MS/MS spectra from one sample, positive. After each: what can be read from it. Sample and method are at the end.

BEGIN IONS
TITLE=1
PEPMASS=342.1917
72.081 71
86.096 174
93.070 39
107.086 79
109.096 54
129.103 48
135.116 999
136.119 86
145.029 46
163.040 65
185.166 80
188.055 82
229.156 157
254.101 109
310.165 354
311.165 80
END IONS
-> Best ion formula, uncertain: C17H28NO6+. Elutes at 3.6 min.
Assigned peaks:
  310.165: C16H24NO5+ loss of CH4O
  254.101: C12H16NO5+ loss of C5H12O
  188.055: C7H10NO5+
  135.116: C10H15+
  107.086: C8H11+
  86.096: C5H12N+
  72.081: C4H10N+

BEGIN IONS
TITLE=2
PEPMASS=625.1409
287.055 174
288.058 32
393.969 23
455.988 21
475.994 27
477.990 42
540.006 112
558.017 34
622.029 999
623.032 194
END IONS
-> Best ion formula, uncertain: C27H29O17+. A better scan would help confirm this. Some main peaks are unassigned, so the spectrum may be mixed. Elutes at 3.5 min.

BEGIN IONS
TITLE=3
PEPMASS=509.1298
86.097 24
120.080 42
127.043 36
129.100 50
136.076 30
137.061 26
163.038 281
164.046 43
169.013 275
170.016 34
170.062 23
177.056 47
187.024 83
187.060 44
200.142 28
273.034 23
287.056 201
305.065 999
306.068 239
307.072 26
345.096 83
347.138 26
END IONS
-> Ion C23H25O13+, likely [M+H]+ of C23H24O13; structure open. Elutes at 4.2 min.
Assigned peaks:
  345.096: C18H17O7+
  305.065: C15H13O7+
  287.056: C15H11O6+
  187.060: C8H11O5+
  187.024: C7H7O6+
  169.013: C7H5O5+
  163.038: C9H7O3+

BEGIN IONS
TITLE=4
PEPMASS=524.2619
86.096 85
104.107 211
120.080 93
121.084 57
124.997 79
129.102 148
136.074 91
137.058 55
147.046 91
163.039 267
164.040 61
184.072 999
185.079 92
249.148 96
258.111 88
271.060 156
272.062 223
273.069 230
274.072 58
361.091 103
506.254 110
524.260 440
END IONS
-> Small ions: 129.102 C6H13N2O+, 120.080 C8H10N+, 104.107 C5H14NO+, 86.096 C5H12N+. Elutes at 4.3 min.

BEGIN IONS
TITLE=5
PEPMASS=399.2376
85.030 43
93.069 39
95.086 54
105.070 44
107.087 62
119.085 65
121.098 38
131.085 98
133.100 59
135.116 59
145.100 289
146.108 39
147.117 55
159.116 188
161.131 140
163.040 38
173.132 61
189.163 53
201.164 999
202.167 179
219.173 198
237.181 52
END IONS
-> Ion C21H35O7+, likely [M+H]+ of C21H34O7; structure open. Class: Prenol lipids. Elutes at 4.4 min.
Assigned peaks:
  219.173: C15H23O+
  201.164: C15H21+
  189.163: C14H21+
  173.132: C13H17+
  159.116: C12H15+
  147.117: C11H15+
  145.100: C11H13+
  135.116: C10H15+
  133.100: C10H13+
  131.085: C10H11+
  119.085: C9H11+
  105.070: C8H9+

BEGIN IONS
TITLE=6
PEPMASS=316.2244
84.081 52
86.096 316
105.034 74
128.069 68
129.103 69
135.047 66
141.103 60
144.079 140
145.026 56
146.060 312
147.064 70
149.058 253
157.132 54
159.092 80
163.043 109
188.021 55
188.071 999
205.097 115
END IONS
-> Small ions: 141.103 C7H13N2O+, 86.096 C5H12N+, 84.081 C5H10N+. Elutes at 3.5 min.

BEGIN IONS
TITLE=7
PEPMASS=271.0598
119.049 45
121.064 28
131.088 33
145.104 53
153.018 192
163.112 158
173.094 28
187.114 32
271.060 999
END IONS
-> The ion is C15H11O5+. Elutes at 4.1 min.

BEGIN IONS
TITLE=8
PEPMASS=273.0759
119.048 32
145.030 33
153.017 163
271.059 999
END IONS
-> Ion C15H13O5+, likely [M+H]+ of C15H12O5; structure open. Elutes at 4.1 min.

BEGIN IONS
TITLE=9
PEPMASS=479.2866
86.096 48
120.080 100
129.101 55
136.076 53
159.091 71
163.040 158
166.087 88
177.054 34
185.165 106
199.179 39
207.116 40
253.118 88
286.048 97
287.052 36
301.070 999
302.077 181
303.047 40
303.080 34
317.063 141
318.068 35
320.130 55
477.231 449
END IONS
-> Small ions: 166.087 C9H12NO2+, 159.091 C10H11N2+, 136.076 C8H10NO+, 120.080 C8H10N+. Elutes at 4.2 min.

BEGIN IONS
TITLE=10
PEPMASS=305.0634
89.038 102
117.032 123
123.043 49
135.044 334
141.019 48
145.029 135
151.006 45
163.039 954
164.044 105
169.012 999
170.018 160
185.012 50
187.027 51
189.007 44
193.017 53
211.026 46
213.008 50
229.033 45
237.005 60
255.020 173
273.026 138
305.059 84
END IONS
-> Best ion formula, uncertain: C15H13O7+. Possibly formed in the source. Elutes at 3.6 min.
Assigned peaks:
  229.033: C9H9O7+ loss of C6H4
  169.012: C7H5O5+
  163.039: C9H7O3+
  145.029: C9H5O2+
  141.019: C6H5O4+
  135.044: C8H7O2+
  123.043: C7H7O2+
  89.038: C7H5+

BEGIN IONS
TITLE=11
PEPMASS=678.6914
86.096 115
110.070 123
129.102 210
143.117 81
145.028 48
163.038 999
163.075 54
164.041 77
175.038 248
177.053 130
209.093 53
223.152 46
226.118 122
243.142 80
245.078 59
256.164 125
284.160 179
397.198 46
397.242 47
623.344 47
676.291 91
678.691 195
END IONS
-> Small ions: 110.070 C5H8N3+, 86.096 C5H12N+. Elutes at 4.7 min.

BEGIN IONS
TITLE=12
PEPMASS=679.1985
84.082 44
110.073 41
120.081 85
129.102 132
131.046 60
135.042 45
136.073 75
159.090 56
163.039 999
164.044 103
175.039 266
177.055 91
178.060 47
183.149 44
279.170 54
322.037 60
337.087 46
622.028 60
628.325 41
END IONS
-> Small ions: 129.102 C6H13N2O+, 120.081 C8H10N+. Elutes at 4.8 min.

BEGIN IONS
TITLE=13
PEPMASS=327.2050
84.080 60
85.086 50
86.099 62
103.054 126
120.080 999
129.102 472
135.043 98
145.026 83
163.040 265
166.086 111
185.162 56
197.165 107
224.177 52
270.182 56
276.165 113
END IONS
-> Ranked ion formulas (unconfirmed): C20H27N2O2+ (63% of fragment height). Small ions: 166.086 C9H12NO2+, 120.080 C8H10N+, 103.054 C8H7+, 84.080 C5H10N+. Elutes at 4.3 min.

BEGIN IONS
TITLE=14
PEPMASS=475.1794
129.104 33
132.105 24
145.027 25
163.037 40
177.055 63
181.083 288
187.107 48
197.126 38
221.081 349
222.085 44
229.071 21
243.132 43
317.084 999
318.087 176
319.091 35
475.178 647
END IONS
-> Best ion formula, uncertain: C19H32NaO12+. Elutes at 3.4 min.
Assigned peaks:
  475.178: precursor
  317.084: C11H18NaO9+
  221.081: C12H13O4+
  181.083: C8H14NaO3+
  177.055: C10H9O3+
  163.037: C7H8NaO3+

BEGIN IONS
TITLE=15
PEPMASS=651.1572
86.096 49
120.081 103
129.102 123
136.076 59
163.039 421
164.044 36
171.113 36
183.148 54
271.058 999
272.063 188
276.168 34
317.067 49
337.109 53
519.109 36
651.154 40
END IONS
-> Small ions: 136.076 C8H10NO+, 120.081 C8H10N+. Elutes at 4.3 min.

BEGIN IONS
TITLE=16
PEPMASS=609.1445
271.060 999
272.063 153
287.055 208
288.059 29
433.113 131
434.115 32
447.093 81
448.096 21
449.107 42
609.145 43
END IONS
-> Ion C27H29O16+, likely [M+H]+ of C27H28O16; structure open. Class: Flavonoids. Elutes at 3.5 min.
Assigned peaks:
  609.145: precursor
  449.107: C21H21O11+
  447.093: C21H19O11+
  433.113: C21H21O10+
  287.055: C15H11O6+
  271.060: C15H11O5+

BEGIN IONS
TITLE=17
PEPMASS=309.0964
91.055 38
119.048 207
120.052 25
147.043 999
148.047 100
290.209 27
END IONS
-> [M+H-H2O]+ of C15H18O8; a weak lead is O=C(C=Cc1ccc(O)cc1)OC1C(O)OC(CO)C(O)C1O or something close to it. Class: Cinnamic acids and derivatives. Elutes at 4.7 min.
Assigned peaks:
  147.043: C9H7O2+
  119.048: C8H7O+

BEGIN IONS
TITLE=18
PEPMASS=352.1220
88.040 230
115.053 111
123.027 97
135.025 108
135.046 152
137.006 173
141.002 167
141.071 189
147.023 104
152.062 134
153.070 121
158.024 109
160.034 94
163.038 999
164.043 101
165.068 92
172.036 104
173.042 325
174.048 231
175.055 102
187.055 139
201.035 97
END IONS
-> Small ions: 115.053 C9H7+. Elutes at 3.5 min.

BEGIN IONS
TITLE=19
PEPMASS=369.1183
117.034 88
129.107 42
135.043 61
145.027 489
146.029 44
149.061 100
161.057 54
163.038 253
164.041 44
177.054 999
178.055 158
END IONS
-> The ion is C17H21O9+. A better scan would help confirm this. Elutes at 3.4 min.
Assigned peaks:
  177.054: C10H9O3+
  163.038: C9H7O3+
  135.043: C8H7O2+

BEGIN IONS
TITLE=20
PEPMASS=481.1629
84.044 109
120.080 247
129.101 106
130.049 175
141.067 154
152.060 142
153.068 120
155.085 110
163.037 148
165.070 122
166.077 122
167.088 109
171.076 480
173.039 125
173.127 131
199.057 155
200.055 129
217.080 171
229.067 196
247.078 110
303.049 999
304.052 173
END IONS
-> Small ions: 171.076 C7H11N2O3+, 155.085 C12H11+, 130.049 C5H8NO3+, 120.080 C8H10N+, 84.044 C4H6NO+. Elutes at 3.7 min.

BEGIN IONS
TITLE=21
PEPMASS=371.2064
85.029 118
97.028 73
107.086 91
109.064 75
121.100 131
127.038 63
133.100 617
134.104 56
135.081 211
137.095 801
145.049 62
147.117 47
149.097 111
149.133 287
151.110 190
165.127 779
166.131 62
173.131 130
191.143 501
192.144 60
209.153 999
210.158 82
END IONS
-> Ion C19H31O7+, likely [M+H]+ of C19H30O7; structure open. Elutes at 3.9 min.
Assigned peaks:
  209.153: C13H21O2+
  191.143: C13H19O+
  173.131: C13H17+
  165.127: C11H17O+
  149.133: C11H17+
  149.097: C10H13O+
  147.117: C11H15+
  145.049: C6H9O4+
  137.095: C9H13O+
  135.081: C9H11O+
  133.100: C10H13+
  127.038: C6H7O3+
  121.100: C9H13+
  109.064: C7H9O+
  107.086: C8H11+
  97.028: C5H5O2+

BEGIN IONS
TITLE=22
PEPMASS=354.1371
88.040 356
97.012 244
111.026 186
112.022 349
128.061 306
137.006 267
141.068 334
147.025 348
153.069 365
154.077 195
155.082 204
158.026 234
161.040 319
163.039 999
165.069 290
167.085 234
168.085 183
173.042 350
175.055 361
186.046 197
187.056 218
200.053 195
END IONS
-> Best ion formula, uncertain: C17H24NO5S+. A better scan would help confirm this. Elutes at 3.6 min.
Assigned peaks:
  187.056: C12H11S+
  173.042: C11H9S+
  168.085: C9H14NS+
  167.085: C13H11+
  165.069: C13H9+
  163.039: C9H7O3+
  158.026: C6H8NO2S+
  154.077: C12H10+•
  153.069: C12H9+
  137.006: C7H5OS+
  128.061: C10H8+•
  112.022: C5H6NS+
  111.026: C6H7S+

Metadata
Source given for the study: food metagenome
Mass spectrometer: maXis
Study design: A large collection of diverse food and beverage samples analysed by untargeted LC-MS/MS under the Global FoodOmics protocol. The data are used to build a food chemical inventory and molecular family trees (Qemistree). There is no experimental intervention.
Sample metadata: material: artichoke; method: dilution 1x
Data set: GFOP - subsets - Qemistree
Tags: food, global foodomics
MassIVE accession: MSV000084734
